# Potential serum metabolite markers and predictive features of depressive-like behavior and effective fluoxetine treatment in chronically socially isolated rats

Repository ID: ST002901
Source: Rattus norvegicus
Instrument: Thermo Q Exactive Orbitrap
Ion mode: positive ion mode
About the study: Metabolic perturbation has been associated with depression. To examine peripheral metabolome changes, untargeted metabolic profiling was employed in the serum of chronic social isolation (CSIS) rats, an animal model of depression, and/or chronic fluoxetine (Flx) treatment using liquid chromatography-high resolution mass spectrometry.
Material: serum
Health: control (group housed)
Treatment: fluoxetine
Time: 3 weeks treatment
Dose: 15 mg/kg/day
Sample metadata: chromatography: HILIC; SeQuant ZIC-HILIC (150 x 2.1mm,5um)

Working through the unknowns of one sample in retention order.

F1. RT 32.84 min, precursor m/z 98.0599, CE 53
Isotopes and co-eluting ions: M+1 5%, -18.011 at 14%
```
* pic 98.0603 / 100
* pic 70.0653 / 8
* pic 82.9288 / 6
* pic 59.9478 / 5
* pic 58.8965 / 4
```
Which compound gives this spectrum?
Ion formula C5H8NO+; adduct and structure open.

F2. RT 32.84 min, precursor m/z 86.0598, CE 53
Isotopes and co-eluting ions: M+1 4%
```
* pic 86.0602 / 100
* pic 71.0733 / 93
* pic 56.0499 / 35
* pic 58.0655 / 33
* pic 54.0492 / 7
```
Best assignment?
C4H8NO+; most likely C4H7NO as [M+H]+. No structure assigned.

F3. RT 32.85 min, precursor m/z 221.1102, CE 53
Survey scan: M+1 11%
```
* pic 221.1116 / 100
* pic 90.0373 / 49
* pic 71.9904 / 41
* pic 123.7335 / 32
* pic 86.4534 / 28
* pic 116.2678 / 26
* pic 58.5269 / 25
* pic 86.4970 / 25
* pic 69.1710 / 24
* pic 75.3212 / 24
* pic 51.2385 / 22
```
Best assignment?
Xylazine, Cc1cccc(C)c1NC1=NCCCS1 or a close isomer (C12H16N2S, [M+H]+). Some main peaks are unassigned, so the spectrum may be mixed.

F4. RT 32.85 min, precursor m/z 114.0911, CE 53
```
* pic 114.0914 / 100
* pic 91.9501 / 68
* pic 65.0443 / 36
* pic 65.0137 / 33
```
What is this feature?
Ion formula C6H12NO+; adduct and structure open. The spectrum may be mixed.

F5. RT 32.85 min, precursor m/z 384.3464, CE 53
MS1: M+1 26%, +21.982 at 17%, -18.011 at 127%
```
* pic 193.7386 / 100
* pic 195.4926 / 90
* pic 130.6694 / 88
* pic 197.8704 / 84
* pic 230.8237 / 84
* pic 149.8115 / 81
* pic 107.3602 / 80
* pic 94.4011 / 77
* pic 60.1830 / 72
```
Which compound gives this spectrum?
Tentative composition C23H46NO3+. Some main peaks are unassigned, so the spectrum may be mixed.

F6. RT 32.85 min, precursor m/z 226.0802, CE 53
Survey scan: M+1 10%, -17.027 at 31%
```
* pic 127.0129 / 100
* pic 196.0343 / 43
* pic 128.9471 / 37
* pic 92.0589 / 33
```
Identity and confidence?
Tentative composition C12H15ClNO+. The selected precursor is its M+2 isotope peak.

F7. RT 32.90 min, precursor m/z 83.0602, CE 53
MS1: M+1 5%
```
* pic 56.0500 / 100 <C3H6N+>
* pic 80.4867 / 32
* pic 79.2985 / 29
* pic 59.3613 / 28
```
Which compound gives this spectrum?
C4H7N2+; most likely C4H6N2 as [M+H]+. No structure assigned. A better scan would help confirm this.
Chance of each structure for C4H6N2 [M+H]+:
Fomepizole, Cc1cn[nH]c1 (0.37)
1-Methylimidazole, Cn1ccnc1 (0.10)
4-methylimidazole, Cc1cnc[nH]1 (0.05)
not listed (0.48)

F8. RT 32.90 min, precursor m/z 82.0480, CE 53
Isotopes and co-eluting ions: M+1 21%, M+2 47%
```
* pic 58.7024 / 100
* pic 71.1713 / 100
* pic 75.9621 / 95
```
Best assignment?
Tentative composition C4H5N2+. The selected precursor is its M+1 isotope peak.

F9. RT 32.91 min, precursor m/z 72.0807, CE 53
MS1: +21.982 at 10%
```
* pic 72.0810 / 100 <C4H10N+ (precursor)>
* pic 55.0548 / 55 <C4H7+>
* pic 57.0577 / 42
* pic 51.6916 / 9
```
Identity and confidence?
C4H10N+; most likely C4H9N as [M+H]+. No structure assigned. A better scan would help confirm this.
Chance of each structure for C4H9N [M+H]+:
Pyrrolidine, C1CCNC1 (0.24)
not listed (0.76)

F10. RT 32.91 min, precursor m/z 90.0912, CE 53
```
* pic 72.0809 / 100 <C4H10N+>
* pic 90.0917 / 45 <C4H12NO+ (precursor)>
* pic 86.9802 / 19
* pic 56.8449 / 16
* pic 87.4117 / 14
* pic 80.3088 / 14
* pic 62.5978 / 12
* pic 51.2788 / 12
```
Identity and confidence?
C4H12NO+; most likely C4H11NO as [M+H]+. No structure assigned. A better scan would help confirm this. The spectrum may be mixed.
Chance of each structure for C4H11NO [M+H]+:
Dimethylethanolamine, CN(C)CCO (0.37)
2-(ethylamino)ethanol, CCNCCO (0.11)
propan-2-yloxymethanamine, CC(C)OCN (0.04)
not listed (0.48)

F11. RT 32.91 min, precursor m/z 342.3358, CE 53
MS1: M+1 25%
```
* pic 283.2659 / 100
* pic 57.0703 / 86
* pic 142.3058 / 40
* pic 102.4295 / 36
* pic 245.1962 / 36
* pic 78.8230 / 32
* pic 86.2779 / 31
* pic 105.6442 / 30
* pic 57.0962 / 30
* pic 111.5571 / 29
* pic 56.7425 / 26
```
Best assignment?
Tentative composition C21H44NO2+. Some main peaks are unassigned, so the spectrum may be mixed.

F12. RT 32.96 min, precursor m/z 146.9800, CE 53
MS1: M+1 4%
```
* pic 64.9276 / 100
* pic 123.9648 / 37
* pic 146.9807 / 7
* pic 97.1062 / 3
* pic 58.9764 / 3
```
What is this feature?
Reads as inorganic or metal-containing ion.

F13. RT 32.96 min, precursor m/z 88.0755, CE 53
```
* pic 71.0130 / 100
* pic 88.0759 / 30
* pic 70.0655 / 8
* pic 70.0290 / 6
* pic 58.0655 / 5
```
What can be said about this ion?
Tentative composition C4H10NO+. Some main peaks are unassigned, so the spectrum may be mixed. The spectrum may be mixed.

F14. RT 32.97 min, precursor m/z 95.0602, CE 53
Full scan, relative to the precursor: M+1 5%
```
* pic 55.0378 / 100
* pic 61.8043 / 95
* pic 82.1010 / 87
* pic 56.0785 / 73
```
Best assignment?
C5H7N2+; most likely C5H6N2 as [M+H]+. No structure assigned. Some main peaks are unassigned, so the spectrum may be mixed.

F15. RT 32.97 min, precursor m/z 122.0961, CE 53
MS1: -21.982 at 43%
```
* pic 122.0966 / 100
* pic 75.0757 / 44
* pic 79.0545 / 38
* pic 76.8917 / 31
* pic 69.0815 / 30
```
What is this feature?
Ion formula C8H12N+; adduct and structure open.

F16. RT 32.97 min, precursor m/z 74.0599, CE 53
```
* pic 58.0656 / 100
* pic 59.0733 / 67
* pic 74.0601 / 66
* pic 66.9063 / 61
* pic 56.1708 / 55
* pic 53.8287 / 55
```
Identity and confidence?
Ion formula C3H8NO+; adduct and structure open. The spectrum may be mixed.
